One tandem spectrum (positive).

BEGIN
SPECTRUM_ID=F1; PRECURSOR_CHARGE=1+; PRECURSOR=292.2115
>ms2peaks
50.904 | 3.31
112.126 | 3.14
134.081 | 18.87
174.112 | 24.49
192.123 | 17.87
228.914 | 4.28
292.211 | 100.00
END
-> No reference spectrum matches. Ranked ion formulas (unconfirmed): C14H30NO5+ (70% of fragment height). If C14H30NO5+: fragment formulas: 192.123 C8H18NO4+, 174.112 C8H16NO3+. Eluted at 0.4 min.

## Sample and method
Acquired on: Q Exactive
Run type: standard
Method: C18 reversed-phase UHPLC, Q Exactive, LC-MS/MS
Material: Sigma chemical standard mixture
Title: ONR - Primary - Standards
Tags: metabolomics, ONR, SEED, Standards
Accession: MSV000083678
